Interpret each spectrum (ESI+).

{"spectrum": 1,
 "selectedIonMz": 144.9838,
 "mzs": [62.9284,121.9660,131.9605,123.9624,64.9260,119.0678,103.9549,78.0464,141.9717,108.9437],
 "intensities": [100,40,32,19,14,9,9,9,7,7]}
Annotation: Likely inorganic or metal-containing ion. tR 662 s.

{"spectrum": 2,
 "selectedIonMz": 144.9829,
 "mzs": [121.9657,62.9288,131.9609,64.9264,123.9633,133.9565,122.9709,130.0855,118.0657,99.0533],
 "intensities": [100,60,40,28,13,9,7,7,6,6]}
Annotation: Likely inorganic or metal-containing ion. tR 680 s.

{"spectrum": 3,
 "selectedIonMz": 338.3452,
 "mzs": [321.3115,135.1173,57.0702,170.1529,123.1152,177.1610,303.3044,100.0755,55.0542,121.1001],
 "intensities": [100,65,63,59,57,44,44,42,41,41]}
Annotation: Tentatively the lipid FA 22:1 amide (C22H43NO, [M+H]+). tR 633 s.

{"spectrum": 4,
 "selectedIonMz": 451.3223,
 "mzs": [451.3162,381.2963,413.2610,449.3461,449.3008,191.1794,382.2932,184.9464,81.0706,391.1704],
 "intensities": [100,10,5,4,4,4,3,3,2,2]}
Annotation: Ion formula probably C30H43O3+. Possibly formed in the source. tR 695 s.

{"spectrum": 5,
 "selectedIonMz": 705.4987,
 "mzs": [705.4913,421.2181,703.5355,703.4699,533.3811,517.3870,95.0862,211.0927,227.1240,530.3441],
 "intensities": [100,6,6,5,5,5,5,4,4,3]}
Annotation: By mass alone: 95.0862 C7H11+. No formula scored well. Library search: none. tR 711 s.

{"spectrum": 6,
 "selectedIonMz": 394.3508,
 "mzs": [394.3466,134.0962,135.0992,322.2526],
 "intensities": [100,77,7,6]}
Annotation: [M+H]+ of C28H43N; best candidate, uncertain: DODPA, CC(C)(C)CC(C)(C)c1ccc(Nc2ccc(C(C)(C)CC(C)(C)C)cc2)cc1. Class: Benzene and substituted derivatives. tR 691 s.
Peak assignments: m/z 394.3466 C28H44N+ precursor | m/z 322.2526 C23H32N+ (loss of C5H12) | m/z 134.0962 C9H12N+
Candidates for C28H43N [M+H]+, with the chance of each: 0.53 DODPA, CC(C)(C)CC(C)(C)c1ccc(Nc2ccc(C(C)(C)CC(C)(C)C)cc2)cc1 | 0.11 CCCCCC(C)(C)c1ccc(Nc2ccc(C(C)(C)CCCCC)cc2)cc1 | 0.07 CCCC(C)C(C)(C)c1ccc(Nc2ccc(C(C)(C)C(C)CCC)cc2)cc1 | 0.03 CCC(C)(C)C(C)(C)c1ccc(Nc2ccc(C(C)(C)C(C)(C)CC)cc2)cc1 | 0.26 something else

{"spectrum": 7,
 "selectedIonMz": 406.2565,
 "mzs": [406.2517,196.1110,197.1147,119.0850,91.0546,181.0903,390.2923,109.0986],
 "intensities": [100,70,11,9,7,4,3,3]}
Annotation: [M+H]+ of C30H31N; a weak lead is diAMS, CC(C)(c1ccccc1)c1ccc(Nc2ccc(C(C)(C)c3ccccc3)cc2)cc1 or something close to it. This scan alone may not settle the call. tR 630 s.
Peak assignments: m/z 406.2517 C30H32N+ precursor | m/z 196.1110 C14H14N+ | m/z 119.0850 C9H11+ | m/z 91.0546 C7H7+
Candidates for C30H31N [M+H]+, with the chance of each: 0.47 diAMS, CC(C)(c1ccccc1)c1ccc(Nc2ccc(C(C)(C)c3ccccc3)cc2)cc1 | 0.53 something else

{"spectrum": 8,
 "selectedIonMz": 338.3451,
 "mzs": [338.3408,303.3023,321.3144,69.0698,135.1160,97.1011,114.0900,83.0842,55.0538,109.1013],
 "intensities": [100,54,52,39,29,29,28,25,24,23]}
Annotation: Tentatively the lipid FA 22:1 amide (C22H43NO, [M+H]+). tR 635 s.
Peak assignments: m/z 338.3408 C22H44NO+ precursor | m/z 321.3144 C22H41O+ (loss of NH3) | m/z 303.3023 C22H39+ (loss of H2O + NH3) | m/z 135.1160 C10H15+ | m/z 114.0900 C6H12NO+ | m/z 109.1013 C8H13+ | m/z 97.1011 C7H13+ | m/z 69.0698 C5H9+ | m/z 55.0538 C4H7+

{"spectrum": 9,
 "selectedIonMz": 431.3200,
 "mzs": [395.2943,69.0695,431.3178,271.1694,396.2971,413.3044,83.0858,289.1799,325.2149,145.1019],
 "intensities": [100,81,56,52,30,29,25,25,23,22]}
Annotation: Ion C27H43O4+, likely [M+H]+ of C27H42O4; structure open. tR 653 s.
Peak assignments: m/z 431.3178 C27H43O4+ precursor | m/z 413.3044 C27H41O3+ (loss of H2O) | m/z 395.2943 C27H39O2+ (loss of 2 H2O) | m/z 289.1799 C18H25O3+ | m/z 271.1694 C18H23O2+ | m/z 145.1019 C11H13+ | m/z 83.0858 C6H11+ | m/z 69.0695 C5H9+

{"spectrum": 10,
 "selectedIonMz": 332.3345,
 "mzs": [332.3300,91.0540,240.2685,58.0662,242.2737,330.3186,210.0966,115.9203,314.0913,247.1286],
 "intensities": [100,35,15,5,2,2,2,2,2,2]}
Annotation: [M]+ of C23H42N; probably Benzyl-dimethyl-tetradecylammonium, CCCCCCCCCCCCCC[N+](C)(C)Cc1ccccc1 or a near isomer. Class: Benzene and substituted derivatives. This scan alone may not settle the call. tR 723 s.
Peak assignments: m/z 332.3300 C23H42N+ precursor | m/z 240.2685 C16H34N+ (loss of C7H8) | m/z 91.0540 C7H7+
Candidates for C23H42N [M]+, with the chance of each: 0.86 Benzyl-dimethyl-tetradecylammonium, CCCCCCCCCCCCCC[N+](C)(C)Cc1ccccc1 | 0.14 something else

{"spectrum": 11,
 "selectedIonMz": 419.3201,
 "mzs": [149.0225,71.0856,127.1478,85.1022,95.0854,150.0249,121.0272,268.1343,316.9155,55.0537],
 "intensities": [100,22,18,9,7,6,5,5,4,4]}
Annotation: Ion C26H43O4+, likely [M+H]+ of C26H42O4; structure open. Class: Benzene and substituted derivatives. tR 678 s.
Peak assignments: m/z 149.0225 C8H5O3+ | m/z 127.1478 C9H19+ | m/z 121.0272 C7H5O2+ | m/z 95.0854 C7H11+ | m/z 71.0856 C5H11+ | m/z 55.0537 C4H7+

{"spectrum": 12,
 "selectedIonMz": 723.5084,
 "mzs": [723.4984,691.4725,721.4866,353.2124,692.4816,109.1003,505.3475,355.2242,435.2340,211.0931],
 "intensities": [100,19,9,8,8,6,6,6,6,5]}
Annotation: Ion C39H72NaO10+, likely [M+Na]+ of C39H72O10; structure open. Class: Glycerolipids. This scan alone may not settle the call. tR 706 s.
Peak assignments: m/z 723.4984 C39H72NaO10+ precursor | m/z 692.4816 C38H69NaO9+• | m/z 691.4725 C38H68NaO9+ (loss of CH4O) | m/z 505.3475 C28H50NaO6+ | m/z 435.2340 C22H36NaO7+ | m/z 353.2124 C23H29O3+ | m/z 211.0931 C9H16NaO4+ | m/z 109.1003 C8H13+

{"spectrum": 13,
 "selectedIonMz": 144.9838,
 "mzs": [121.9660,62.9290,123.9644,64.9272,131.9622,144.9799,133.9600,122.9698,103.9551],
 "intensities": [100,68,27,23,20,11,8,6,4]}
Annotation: Likely inorganic or metal-containing ion. tR 707 s.

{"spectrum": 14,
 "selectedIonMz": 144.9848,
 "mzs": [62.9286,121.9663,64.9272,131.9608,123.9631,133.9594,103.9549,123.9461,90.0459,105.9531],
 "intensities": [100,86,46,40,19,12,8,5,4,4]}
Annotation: Likely inorganic or metal-containing ion. tR 698 s.

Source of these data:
Species: Stachybotrys
Acquired on: Xevo G2 Q-Tof
Data set: Stachybotrys at
